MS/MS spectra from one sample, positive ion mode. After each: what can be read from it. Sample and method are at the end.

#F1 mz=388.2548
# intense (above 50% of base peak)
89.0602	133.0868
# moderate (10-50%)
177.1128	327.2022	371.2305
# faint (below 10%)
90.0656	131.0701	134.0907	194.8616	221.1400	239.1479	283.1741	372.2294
Fragment formulas: 371.2305 C16H35O9+, 177.1128 C8H17O4+, 133.0868 C6H13O3+, 89.0602 C4H9O2+. Likely Octaethylene glycol, OCCOCCOCCOCCOCCOCCOCCOCCO (C16H34O9, [M+NH4]+). Class: Organooxygen compounds. Estimated probability 0.89. Eluted at 2.9 min.
Chance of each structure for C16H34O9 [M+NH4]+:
Octaethylene glycol, OCCOCCOCCOCCOCCOCCOCCOCCO 0.89
other 0.11

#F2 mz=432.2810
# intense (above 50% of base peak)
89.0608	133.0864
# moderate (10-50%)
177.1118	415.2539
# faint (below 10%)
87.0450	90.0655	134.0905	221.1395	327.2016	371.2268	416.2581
Likely Nonaethylene glycol, OCCOCCOCCOCCOCCOCCOCCOCCOCCO (C18H38O10, [M+NH4]+). Class: Organooxygen compounds. Estimated probability 0.88. Eluted at 3.0 min.
Chance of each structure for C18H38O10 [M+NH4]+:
Nonaethylene glycol, OCCOCCOCCOCCOCCOCCOCCOCCOCCO 0.88
other 0.12

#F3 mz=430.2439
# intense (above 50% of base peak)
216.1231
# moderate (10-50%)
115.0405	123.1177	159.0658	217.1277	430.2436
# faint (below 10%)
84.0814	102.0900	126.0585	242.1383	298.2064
Likely COC(=O)CCC(=O)OCCN1C(C)(C)CC(OC(=O)CCC(=O)OC)CC1(C)C (C21H35NO8, [M+H]+). Class: Carboxylic acids and derivatives. Estimated probability 0.78. Eluted at 3.5 min.
Chance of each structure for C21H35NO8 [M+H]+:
COC(=O)CCC(=O)OCCN1C(C)(C)CC(OC(=O)CCC(=O)OC)CC1(C)C 0.78
other 0.22

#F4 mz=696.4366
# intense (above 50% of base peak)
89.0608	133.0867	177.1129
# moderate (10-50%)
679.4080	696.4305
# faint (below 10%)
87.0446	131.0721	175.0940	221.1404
Assigned ions: 177.1129 C8H17O4+, 133.0867 C6H13O3+, 89.0608 C4H9O2+. Likely HO-PEG15-OH, OCCOCCOCCOCCOCCOCCOCCOCCOCCOCCOCCOCCOCCOCCOCCO (C30H62O16, [M+NH4]+). Estimated probability 0.87. Eluted at 3.6 min.
Chance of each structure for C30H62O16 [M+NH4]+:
HO-PEG15-OH, OCCOCCOCCOCCOCCOCCOCCOCCOCCOCCOCCOCCOCCOCCOCCO 0.87
other 0.13

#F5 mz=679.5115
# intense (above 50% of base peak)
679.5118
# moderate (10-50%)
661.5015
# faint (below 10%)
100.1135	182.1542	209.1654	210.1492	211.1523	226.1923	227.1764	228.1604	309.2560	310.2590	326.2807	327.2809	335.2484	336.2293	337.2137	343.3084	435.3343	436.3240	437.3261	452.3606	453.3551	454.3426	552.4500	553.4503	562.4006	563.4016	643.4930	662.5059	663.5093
[M+H]+ of C36H66N6O6; best candidate, uncertain: O=C1CCCCC(=O)NCCCCCCNC(=O)CCCCC(=O)NCCCCCCNC(=O)CCCCC(=O)NCCCCCCN1. Estimated probability 0.60. Eluted at 3.8 min.
Chance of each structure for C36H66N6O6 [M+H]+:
O=C1CCCCC(=O)NCCCCCCNC(=O)CCCCC(=O)NCCCCCCNC(=O)CCCCC(=O)NCCCCCCN1 0.60
other 0.40

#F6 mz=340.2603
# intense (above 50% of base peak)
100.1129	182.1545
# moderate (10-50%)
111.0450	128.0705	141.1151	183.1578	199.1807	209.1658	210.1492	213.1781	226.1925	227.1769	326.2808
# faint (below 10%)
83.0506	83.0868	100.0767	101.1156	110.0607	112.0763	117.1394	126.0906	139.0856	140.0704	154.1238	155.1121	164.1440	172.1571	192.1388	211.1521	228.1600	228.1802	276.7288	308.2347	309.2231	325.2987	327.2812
Peaks explained: 227.1769 C12H23N2O2+, 210.1492 C12H20NO2+, 209.1658 C12H21N2O+, 199.1807 C11H23N2O+, 182.1545 C11H20NO+, 100.1129 C6H14N+. Tentative composition C18H34N3O3+. Estimated probability 0.61. Eluted at 3.8 min.
Chance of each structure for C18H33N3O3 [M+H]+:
O=C1CCCCCNC(=O)CCCCC(=O)NCCCCCCN1 (in silico) 0.23
other 0.77

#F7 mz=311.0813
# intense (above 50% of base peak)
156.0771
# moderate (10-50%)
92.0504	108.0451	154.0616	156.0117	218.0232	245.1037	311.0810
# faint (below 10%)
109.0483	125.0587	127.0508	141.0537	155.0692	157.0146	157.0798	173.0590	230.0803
Likely Sulfadimethoxine, COc1cc(NS(=O)(=O)c2ccc(N)cc2)nc(OC)n1 (C12H14N4O4S, [M+H]+). Class: Benzene and substituted derivatives. Estimated probability 0.79. Eluted at 3.9 min.
Chance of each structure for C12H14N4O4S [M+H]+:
Sulfadimethoxine, COc1cc(NS(=O)(=O)c2ccc(N)cc2)nc(OC)n1 0.79
sulphamoprine, COc1cc(OC)nc(NS(=O)(=O)c2ccc(N)cc2)n1 0.09
Sulfadoxine, COc1ncnc(NS(=O)(=O)c2ccc(N)cc2)c1OC 0.05
other 0.07

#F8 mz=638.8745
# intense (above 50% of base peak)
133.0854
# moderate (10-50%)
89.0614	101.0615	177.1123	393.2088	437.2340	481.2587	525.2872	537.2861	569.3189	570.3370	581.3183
By mass alone: 101.0615 C5H9O2+, 89.0614 C4H9O2+. Often a marker: 89.0614 (polyethylene glycol unit); isomers are possible. Eluted at 4.0 min.

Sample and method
Source given for the study: fish gut microbiome
MS platform: maXis
Method: maXis LC-MS/MS
Material: gut microbiome culture with seaweed
Study: Seaweed Digestion Cultures
MassIVE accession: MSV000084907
